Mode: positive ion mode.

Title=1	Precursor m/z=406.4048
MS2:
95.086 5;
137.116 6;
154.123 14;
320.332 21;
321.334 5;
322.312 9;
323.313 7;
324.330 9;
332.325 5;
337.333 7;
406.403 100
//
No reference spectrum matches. Formula: undetermined. Fragments with one fitting formula: 154.123 C9H16NO+, 95.086 C7H11+. Observed at 639 s.

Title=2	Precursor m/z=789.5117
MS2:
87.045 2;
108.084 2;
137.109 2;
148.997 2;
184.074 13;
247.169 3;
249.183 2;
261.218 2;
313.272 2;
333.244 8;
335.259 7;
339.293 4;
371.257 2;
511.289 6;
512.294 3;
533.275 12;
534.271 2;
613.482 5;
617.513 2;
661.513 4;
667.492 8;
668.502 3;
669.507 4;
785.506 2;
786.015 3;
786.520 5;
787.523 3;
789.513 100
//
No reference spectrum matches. Formula: undetermined. Fragments with one fitting formula: 87.045 C4H7O2+. Observed at 640 s.

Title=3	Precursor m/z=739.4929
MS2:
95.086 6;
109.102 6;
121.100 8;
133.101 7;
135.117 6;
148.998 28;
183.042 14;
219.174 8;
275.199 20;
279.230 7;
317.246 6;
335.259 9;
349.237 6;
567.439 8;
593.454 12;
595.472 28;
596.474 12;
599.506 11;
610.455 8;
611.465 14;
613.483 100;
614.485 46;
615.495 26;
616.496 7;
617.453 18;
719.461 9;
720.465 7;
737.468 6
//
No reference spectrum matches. Formula: undetermined. Fragments with one fitting formula: 135.117 C10H15+, 133.101 C10H13+, 95.086 C7H11+. Observed at 645 s.

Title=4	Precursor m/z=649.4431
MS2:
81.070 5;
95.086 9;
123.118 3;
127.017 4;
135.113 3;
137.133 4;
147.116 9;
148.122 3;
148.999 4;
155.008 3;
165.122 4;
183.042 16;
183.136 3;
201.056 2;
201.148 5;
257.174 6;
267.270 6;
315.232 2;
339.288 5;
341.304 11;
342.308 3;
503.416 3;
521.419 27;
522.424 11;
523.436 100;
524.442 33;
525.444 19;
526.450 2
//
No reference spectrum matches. Formula: undetermined. Fragments with one fitting formula: 95.086 C7H11+, 81.070 C6H9+. Observed at 645 s.

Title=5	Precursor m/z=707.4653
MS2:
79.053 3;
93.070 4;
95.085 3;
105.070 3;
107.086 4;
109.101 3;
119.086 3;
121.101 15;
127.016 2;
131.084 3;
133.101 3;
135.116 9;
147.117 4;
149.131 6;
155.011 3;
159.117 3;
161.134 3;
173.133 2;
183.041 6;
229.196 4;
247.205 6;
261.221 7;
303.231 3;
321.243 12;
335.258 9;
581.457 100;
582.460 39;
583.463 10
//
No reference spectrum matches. Formula: undetermined. Fragments with one fitting formula: 135.116 C10H15+, 121.101 C9H13+. Observed at 647 s.

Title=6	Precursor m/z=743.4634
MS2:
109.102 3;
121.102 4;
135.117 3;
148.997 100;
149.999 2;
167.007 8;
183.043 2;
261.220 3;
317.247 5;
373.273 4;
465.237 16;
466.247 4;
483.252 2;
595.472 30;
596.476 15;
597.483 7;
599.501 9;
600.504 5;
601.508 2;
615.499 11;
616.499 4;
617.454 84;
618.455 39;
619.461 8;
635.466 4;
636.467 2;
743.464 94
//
Best ion formula, uncertain: C41H69NaO8P+. Another ion of the same compound would help confirm this. Confidence 0.87. Observed at 649 s.
Annotated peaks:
  121.102: C9H13+
  148.997: C2H7NaO4P+
  167.007: C2H9NaO5P+
  317.247: C21H33O2+
  465.237: C23H39NaO6P+
  595.472: C39H63O4+
  596.476: C37H65NaO4+•
  597.483: C37H66NaO4+
  615.499: C39H67O5+
  743.464: C41H69NaO8P+ (precursor)

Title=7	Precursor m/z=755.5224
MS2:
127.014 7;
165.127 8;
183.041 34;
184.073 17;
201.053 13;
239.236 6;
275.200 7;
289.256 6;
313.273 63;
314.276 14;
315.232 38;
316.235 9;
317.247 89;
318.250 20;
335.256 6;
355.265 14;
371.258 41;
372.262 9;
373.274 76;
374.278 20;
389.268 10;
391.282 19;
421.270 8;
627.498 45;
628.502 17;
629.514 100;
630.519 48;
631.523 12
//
Best ion formula, uncertain: C42H76O9P+. Confidence 0.56. Observed at 649 s.
Annotated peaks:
  165.127: C11H17O+
  183.041: C5H12O5P+
  184.073: C9H12O4+•
  239.236: C16H31O+
  275.200: C18H27O2+
  313.273: C19H37O3+
  315.232: C21H31O2+
  317.247: C21H33O2+
  335.256: C21H35O3+
  371.258: C24H35O3+
  373.274: C24H37O3+
  389.268: C24H37O4+
  421.270: C21H42O6P+
  629.514: C40H69O5+

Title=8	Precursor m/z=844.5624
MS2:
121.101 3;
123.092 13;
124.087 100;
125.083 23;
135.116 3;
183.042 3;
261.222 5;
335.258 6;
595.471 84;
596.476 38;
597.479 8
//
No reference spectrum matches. Formula: undetermined. Fragments with one fitting formula: 124.087 C6H10N3+, 123.092 C7H11N2+. Observed at 651 s.

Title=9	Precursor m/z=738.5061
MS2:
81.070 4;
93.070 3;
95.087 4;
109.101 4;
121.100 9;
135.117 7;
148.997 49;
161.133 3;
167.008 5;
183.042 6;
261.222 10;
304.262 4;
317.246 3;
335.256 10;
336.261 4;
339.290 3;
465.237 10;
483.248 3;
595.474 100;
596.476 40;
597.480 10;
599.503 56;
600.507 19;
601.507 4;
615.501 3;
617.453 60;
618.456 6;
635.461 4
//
Best ion formula, uncertain: C41H73NO8P+. Confidence 0.84. Observed at 656 s.
Annotated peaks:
  81.070: C6H9+
  109.101: C8H13+
  121.100: C9H13+
  135.117: C10H15+
  183.042: C5H12O5P+
  261.222: C18H29O+
  335.256: C21H35O3+
  595.474: C39H63O4+
  599.503: C39H67O4+
  617.453: C34H66O7P+
  635.461: C34H68O8P+

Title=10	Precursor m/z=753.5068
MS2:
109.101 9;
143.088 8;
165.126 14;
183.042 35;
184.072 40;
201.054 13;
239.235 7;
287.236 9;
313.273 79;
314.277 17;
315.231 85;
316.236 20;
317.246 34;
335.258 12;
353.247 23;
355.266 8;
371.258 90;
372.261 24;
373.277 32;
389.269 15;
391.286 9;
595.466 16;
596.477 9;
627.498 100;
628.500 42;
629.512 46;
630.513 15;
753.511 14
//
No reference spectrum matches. Formula: undetermined. Fragments with one fitting formula: 109.101 C8H13+. Observed at 657 s.

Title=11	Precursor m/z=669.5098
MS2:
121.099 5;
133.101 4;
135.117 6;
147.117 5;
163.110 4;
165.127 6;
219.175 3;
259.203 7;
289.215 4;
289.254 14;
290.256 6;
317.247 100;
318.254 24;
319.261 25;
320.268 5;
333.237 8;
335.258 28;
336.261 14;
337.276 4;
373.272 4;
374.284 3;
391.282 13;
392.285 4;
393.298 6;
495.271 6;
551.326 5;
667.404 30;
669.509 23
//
Best ion formula, uncertain: C42H69O6+. Confidence 0.59. Observed at 667 s.
Annotated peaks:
  135.117: C10H15+
  147.117: C11H15+
  165.127: C11H17O+
  317.247: C21H33O2+
  318.254: C21H34O2+•
  335.258: C21H35O3+
  391.282: C24H39O4+
  393.298: C24H41O4+
  669.509: C42H69O6+ (precursor)

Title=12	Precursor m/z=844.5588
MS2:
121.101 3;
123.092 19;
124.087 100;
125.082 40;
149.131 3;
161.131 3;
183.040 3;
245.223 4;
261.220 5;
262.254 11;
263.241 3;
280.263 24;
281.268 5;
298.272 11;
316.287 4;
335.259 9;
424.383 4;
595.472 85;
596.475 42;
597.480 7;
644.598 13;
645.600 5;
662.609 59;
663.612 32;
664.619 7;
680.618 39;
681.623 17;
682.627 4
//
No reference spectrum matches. Formula: undetermined. Fragments with one fitting formula: 125.082 C5H9N4+, 123.092 C7H11N2+. Observed at 686 s.

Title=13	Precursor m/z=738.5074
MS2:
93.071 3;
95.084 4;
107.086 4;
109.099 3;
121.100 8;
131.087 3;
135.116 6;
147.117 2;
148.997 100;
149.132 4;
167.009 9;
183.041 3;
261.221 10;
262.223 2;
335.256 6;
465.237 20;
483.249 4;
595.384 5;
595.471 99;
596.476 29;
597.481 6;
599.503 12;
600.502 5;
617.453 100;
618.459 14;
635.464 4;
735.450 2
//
Best ion formula, uncertain: C41H73NO8P+. Confidence 0.84. Observed at 688 s.
Annotated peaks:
  107.086: C8H11+
  121.100: C9H13+
  135.116: C10H15+
  261.221: C18H29O+
  335.256: C21H35O3+
  483.249: C25H40O7P+
  599.503: C39H67O4+
  617.453: C34H66O7P+

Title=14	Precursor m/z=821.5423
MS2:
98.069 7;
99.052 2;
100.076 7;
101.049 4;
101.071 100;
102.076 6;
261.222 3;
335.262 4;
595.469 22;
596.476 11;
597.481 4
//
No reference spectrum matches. Formula: undetermined. Fragments with one fitting formula: 101.071 C4H9N2O+, 100.076 C5H10NO+. Observed at 690 s.

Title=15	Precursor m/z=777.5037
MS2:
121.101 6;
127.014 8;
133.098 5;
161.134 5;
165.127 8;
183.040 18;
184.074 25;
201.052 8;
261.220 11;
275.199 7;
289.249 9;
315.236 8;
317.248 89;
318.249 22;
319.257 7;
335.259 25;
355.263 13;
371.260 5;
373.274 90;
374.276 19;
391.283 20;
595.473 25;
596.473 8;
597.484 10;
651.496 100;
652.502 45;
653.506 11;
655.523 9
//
Best ion formula, uncertain: C44H74O9P+. Observed at 699 s.

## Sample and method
Source given for the study: food metagenome
MS platform: maXis
Study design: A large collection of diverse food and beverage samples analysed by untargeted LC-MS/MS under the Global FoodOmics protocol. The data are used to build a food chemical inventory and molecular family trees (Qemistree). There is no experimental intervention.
Sample: material: napa cabbage; method: dilution 1x
Data set: GFOP - subsets - Qemistree
